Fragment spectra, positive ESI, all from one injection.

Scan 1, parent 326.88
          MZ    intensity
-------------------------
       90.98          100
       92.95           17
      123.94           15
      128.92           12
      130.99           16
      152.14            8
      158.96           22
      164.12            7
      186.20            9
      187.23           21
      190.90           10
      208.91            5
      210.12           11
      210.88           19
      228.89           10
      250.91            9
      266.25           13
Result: Likely inorganic or metal-containing ion. This scan alone may not settle the call. (p = 0.73). Eluted at 462 s.

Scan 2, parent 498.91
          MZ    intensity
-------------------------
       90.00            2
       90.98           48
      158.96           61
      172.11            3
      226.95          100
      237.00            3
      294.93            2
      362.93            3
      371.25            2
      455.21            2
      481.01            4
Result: Probably not a sample metabolite as such: salt cluster ion, C7H3O10F6Na6+. (p = 0.96). Eluted at 463 s.

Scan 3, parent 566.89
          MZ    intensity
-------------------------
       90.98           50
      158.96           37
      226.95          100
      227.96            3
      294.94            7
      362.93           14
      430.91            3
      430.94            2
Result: Likely inorganic or metal-containing ion. (p = 0.80). Eluted at 466 s.

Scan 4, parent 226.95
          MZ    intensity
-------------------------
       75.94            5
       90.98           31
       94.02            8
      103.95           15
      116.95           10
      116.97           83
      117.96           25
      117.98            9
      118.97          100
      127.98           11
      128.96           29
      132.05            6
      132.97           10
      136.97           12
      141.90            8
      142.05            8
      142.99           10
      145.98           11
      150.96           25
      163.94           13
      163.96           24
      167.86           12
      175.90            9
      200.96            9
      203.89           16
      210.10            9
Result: Probably not a sample metabolite as such: salt cluster ion, C3HO4F3Na3+. This scan alone may not settle the call. (p = 0.95). Eluted at 469 s.

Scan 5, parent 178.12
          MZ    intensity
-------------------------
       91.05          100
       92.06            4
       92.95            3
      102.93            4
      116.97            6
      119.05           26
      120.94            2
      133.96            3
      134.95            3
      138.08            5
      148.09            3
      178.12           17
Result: Ion formula probably C11H16NO+. This scan alone may not settle the call. (p = 0.71). Eluted at 470 s.

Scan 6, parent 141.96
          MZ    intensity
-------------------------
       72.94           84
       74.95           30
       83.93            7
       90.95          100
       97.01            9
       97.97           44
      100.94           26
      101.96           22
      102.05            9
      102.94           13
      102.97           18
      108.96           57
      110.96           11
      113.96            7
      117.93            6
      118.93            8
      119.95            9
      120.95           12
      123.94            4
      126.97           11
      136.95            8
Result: Likely inorganic or metal-containing ion. (p = 0.80). Eluted at 474 s.

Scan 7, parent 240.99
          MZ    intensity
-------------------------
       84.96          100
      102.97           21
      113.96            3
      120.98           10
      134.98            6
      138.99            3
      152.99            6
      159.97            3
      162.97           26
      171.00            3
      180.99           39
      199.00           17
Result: Likely inorganic or metal-containing ion. (p = 0.80). Eluted at 475 s.

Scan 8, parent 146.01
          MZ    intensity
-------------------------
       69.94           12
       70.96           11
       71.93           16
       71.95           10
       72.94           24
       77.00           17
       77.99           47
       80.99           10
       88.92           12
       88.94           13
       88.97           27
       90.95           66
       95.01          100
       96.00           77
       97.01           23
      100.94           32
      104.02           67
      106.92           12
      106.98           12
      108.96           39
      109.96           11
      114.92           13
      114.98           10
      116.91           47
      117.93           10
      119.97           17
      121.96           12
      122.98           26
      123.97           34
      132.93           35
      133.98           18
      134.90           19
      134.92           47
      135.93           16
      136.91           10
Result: Likely inorganic or metal-containing ion. This scan alone may not settle the call. (p = 0.76). Eluted at 477 s.

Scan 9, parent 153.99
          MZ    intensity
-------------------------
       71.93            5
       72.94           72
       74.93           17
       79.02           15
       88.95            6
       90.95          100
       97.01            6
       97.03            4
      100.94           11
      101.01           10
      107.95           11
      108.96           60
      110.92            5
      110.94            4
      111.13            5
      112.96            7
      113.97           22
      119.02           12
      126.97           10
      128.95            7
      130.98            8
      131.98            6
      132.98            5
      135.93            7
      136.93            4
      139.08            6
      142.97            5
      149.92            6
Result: Likely inorganic or metal-containing ion. (p = 0.80). Eluted at 479 s.

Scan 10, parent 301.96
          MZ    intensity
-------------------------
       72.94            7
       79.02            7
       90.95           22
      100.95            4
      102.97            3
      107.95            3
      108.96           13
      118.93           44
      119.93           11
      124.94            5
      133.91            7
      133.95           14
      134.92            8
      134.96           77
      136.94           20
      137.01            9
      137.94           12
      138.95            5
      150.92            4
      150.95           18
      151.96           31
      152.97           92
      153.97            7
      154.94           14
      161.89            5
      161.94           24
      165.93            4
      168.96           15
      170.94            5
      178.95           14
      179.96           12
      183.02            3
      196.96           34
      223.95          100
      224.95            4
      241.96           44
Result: Likely inorganic or metal-containing ion. (p = 0.80). Eluted at 481 s.

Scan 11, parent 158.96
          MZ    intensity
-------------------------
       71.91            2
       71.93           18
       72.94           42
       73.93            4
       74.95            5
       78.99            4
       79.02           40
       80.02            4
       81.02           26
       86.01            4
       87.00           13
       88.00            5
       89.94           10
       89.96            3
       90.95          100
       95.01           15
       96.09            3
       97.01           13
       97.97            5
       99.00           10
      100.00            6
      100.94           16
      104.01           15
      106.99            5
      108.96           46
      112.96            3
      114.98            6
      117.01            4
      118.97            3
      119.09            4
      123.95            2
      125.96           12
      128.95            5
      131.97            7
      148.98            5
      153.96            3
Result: Likely inorganic or metal-containing ion. (p = 0.80). Eluted at 482 s.

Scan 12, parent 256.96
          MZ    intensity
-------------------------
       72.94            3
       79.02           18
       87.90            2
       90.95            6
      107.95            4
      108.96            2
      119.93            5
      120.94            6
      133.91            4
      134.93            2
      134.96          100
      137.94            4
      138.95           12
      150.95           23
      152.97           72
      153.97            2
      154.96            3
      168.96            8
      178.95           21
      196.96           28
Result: Likely inorganic or metal-containing ion. (p = 0.80). Eluted at 490 s.

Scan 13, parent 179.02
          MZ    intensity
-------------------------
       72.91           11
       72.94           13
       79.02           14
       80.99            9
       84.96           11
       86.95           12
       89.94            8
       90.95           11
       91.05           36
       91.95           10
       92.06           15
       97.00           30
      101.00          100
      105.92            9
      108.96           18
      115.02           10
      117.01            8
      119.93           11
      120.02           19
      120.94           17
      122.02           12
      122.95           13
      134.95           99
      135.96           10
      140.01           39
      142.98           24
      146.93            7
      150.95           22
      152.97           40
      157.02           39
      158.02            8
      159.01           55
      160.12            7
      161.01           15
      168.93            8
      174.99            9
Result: Likely inorganic or metal-containing ion. This scan alone may not settle the call. (p = 0.78). Eluted at 499 s.

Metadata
MS platform: Maxis II HD Bruker q-TOF
Run details: run type: blank
Study: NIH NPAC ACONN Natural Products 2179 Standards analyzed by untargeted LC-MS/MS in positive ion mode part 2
